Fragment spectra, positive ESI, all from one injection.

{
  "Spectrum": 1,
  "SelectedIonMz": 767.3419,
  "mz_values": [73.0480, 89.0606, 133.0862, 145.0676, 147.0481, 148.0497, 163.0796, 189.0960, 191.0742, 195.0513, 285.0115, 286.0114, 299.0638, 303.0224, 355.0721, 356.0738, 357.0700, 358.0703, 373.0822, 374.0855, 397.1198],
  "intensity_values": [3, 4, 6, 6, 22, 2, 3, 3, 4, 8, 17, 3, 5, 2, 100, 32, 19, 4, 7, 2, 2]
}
Reads as siloxane background ion. Observed at 500 s.

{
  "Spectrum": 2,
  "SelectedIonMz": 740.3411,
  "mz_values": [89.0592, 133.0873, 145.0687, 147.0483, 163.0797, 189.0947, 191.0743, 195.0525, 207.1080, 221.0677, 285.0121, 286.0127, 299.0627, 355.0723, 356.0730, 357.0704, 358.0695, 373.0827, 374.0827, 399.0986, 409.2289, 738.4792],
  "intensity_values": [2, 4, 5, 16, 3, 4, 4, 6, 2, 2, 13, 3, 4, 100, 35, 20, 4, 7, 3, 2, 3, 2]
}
Reads as siloxane background ion. Observed at 503 s.

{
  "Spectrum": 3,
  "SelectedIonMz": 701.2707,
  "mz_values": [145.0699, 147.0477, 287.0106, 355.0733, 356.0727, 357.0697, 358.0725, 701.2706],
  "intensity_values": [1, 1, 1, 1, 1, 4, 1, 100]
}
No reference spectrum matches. Formula: undetermined. Observed at 505 s.

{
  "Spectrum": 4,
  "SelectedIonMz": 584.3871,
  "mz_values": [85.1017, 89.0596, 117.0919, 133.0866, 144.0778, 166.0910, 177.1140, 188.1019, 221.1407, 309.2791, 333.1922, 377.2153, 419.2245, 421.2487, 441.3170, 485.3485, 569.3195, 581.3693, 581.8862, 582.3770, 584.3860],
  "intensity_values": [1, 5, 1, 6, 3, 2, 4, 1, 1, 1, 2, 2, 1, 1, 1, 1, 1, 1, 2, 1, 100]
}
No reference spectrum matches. Formula: undetermined. Small ions: 117.0919 C6H13O2+, 89.0596 C4H9O2+, 85.1017 C6H13+. Possible markers: 89.0596 (polyethylene glycol unit). Observed at 508 s.

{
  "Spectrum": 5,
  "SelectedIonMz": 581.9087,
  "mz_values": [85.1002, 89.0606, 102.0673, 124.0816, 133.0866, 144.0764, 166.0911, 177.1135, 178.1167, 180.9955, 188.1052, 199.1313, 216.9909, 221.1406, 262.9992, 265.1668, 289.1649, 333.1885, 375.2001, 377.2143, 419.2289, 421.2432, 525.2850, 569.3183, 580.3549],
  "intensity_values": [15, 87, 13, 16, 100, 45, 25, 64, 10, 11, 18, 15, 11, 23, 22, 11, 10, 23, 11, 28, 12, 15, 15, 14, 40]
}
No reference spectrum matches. Formula: undetermined. Small ions: 89.0606 C4H9O2+, 85.1002 C6H13+. Possible markers: 89.0606 (polyethylene glycol unit). Observed at 508 s.

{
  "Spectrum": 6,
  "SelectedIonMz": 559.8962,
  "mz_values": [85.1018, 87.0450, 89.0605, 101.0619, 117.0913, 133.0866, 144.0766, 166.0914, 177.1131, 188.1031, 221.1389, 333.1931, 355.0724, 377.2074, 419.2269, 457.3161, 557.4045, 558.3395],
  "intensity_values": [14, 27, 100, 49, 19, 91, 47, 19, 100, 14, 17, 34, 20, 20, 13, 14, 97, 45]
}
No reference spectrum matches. Formula: undetermined. Small ions: 89.0605 C4H9O2+, 87.0450 C4H7O2+, 85.1018 C6H13+. Possible markers: 89.0605 (polyethylene glycol unit). Observed at 510 s.

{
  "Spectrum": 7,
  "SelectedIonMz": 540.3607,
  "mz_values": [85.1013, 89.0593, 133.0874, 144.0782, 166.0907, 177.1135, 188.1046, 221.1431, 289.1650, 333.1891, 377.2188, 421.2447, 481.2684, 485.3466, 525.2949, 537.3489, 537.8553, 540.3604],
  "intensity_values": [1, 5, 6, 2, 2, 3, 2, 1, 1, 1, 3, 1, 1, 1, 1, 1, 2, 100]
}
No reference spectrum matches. Formula: undetermined. Small ions: 89.0593 C4H9O2+, 85.1013 C6H13+. Possible markers: 89.0593 (polyethylene glycol unit). Observed at 510 s.

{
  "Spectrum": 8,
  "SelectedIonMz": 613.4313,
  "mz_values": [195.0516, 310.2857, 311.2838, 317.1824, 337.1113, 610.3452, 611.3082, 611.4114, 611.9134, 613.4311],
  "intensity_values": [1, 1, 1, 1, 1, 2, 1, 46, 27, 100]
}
Ion formula C32H62NaO9+; adduct and structure open. This ion alone may not settle the call. Observed at 512 s.

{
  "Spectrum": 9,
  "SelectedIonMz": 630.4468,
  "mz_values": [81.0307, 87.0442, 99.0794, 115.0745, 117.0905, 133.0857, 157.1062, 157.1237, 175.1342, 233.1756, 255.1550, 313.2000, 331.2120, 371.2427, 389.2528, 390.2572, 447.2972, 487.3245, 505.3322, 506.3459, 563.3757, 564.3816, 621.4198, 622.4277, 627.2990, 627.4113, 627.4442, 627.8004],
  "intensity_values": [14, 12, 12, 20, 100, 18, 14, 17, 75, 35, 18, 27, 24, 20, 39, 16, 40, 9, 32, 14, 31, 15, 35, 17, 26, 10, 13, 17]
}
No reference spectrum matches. Formula: undetermined. Small ions: 157.1237 C9H17O2+, 87.0442 C4H7O2+. Observed at 514 s.

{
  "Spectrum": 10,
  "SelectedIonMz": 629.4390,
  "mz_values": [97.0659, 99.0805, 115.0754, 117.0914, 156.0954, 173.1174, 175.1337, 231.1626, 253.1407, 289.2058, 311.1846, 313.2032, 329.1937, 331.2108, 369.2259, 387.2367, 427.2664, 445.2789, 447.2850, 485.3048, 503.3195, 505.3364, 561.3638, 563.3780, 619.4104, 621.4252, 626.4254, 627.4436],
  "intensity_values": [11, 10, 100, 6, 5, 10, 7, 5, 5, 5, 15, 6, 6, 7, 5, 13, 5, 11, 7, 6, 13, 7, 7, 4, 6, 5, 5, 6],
  "label": ["C6H9O+", "C6H11O+", "C6H11O2+", "C6H13O2+", "", "C9H17O3+", "C9H19O3+", "", "C12H22NaO4+", "", "", "C17H29O5+", "", "", "", "", "", "", "", "", "", "", "", "", "", "", "", ""]
}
Tentative composition C36H62NaO7+. This scan alone may not settle the call. Observed at 522 s.

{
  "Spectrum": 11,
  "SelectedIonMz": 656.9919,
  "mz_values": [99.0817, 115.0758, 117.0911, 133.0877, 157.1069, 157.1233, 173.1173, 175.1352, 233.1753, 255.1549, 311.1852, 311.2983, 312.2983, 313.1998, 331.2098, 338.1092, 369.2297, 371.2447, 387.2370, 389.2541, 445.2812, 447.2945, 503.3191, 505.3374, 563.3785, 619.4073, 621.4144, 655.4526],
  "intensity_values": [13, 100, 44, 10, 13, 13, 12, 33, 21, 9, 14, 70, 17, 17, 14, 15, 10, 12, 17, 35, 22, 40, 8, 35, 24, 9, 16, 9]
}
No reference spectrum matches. Formula: undetermined. Small ions: 157.1233 C9H17O2+, 99.0817 C6H11O+. Observed at 532 s.

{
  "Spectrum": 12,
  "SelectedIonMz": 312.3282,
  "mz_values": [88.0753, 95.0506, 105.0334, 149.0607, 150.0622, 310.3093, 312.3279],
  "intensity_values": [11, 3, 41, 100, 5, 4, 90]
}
Ion formula C20H42NO+; adduct and structure open. This scan alone may not settle the call. Observed at 534 s.

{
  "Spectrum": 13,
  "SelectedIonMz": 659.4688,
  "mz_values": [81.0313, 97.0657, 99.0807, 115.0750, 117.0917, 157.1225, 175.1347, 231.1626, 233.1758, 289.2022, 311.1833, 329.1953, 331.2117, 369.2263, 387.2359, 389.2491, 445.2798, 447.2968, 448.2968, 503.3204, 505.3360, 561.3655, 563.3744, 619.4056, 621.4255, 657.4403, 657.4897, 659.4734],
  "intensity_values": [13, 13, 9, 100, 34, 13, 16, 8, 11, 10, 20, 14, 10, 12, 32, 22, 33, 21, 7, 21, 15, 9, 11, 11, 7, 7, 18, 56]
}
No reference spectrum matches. Formula: undetermined. Small ions: 117.0917 C6H13O2+, 97.0657 C6H9O+. Observed at 534 s.

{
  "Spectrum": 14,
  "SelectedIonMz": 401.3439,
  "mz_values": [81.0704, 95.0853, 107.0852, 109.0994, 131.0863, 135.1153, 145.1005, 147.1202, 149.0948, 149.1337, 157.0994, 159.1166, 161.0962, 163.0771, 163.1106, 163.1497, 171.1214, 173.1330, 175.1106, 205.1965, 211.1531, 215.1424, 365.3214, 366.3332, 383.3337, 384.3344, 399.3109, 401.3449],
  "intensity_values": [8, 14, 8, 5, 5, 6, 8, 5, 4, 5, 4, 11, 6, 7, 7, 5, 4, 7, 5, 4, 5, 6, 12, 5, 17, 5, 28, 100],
  "label": ["C6H9+", "C7H11+", "C8H11+", "", "C10H11+", "", "C11H13+", "", "", "C11H17+", "", "C12H15+", "C11H13O+", "", "C11H15O+", "", "", "C13H17+", "C12H15O+", "C15H25+", "", "C15H19O+", "C27H41+ (2 H2O lost)", "", "C27H43O+ (H2O lost)", "", "", "C27H45O2+ precursor"]
}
C27H45O2+; most likely C27H44O2 as [M+H]+. No structure assigned. Class: Steroids and steroid derivatives. This scan alone may not settle the call. Observed at 535 s.
Chance of each structure for C27H44O2 [M+H]+: 7-Oxocholesterol, CC(C)CCCC(C)C1CCC2C3C(=O)C=C4CC(O)CCC4(C)C3CCC12C, p=20%; CC(C)CCCC(C)C1CCC2C3C(=O)CC4CCC=C(O)C4(C)C3CCC12C, p=8%; CC(C)CCCC(C)C1CCC2C3C=CC45OC4C(O)CCC5(C)C3CCC12C, p=5%; other, p=67%

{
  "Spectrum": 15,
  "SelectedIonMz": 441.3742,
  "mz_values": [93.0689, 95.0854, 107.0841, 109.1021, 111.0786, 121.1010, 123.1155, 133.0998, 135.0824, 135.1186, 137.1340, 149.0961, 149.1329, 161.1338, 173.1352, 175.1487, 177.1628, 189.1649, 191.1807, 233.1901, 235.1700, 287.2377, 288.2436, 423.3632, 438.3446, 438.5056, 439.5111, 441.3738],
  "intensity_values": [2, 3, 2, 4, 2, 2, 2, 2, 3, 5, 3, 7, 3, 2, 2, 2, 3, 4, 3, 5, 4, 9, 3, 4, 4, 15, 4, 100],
  "label": ["C7H9+", "C7H11+", "", "C8H13+", "", "C9H13+", "", "", "", "", "", "C10H13O+", "C11H17+", "C12H17+", "", "C13H19+", "C13H21+", "C14H21+", "C14H23+", "C16H25O+", "C15H23O2+", "C20H31O+", "", "C30H47O+ (H2O lost)", "", "", "", "C30H49O2+ precursor"]
}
Ion formula C30H49O2+; adduct and structure open. This scan alone may not settle the call. Observed at 537 s.
Chance of each structure for C30H48O2 [M+H]+: 11-oxo-alpha-amyrin, CC1CCC2(C)CCC3(C)C(=CC(=O)C4C5(C)CCC(O)C(C)(C)C5CCC43C)C2C1C, p=12%; other, p=88%

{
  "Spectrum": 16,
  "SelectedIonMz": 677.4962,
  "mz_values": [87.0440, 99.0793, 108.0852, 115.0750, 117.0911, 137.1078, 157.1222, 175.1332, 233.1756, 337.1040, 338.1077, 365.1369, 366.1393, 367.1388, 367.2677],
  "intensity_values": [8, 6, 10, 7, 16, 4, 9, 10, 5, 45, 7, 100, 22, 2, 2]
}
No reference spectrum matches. Formula candidates: C38H70NaO8+ (score 0.10, explains 83%). Small ions: 87.0440 C4H7O2+. Observed at 542 s.

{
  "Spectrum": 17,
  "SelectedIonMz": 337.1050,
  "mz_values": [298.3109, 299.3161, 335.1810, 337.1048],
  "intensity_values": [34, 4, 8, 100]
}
Tentative composition C18H18NaO5+. This scan alone may not settle the call. Observed at 545 s.

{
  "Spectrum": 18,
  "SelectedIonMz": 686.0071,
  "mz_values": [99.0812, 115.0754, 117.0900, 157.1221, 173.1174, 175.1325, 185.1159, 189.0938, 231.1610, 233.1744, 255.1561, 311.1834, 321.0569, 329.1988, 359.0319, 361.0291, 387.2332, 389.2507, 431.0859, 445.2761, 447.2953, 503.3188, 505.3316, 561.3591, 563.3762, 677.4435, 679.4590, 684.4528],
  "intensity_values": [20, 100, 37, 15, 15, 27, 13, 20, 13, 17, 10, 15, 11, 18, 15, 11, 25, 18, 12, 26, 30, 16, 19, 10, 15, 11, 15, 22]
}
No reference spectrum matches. Formula: undetermined. Small ions: 99.0812 C6H11O+. Observed at 546 s.

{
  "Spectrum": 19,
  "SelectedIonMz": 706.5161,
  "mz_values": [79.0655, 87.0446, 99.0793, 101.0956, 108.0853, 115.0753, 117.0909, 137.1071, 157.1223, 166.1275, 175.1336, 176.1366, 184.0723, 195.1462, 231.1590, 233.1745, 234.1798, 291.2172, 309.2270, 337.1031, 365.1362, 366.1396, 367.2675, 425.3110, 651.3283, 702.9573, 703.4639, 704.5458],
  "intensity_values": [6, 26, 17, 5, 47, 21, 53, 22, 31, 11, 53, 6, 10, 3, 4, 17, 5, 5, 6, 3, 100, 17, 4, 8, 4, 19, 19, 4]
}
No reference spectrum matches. Formula: undetermined. Small ions: 137.1071 C8H13N2+, 87.0446 C4H7O2+. Observed at 552 s.

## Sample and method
Source: Homo sapiens
MS platform: maXis
Preparation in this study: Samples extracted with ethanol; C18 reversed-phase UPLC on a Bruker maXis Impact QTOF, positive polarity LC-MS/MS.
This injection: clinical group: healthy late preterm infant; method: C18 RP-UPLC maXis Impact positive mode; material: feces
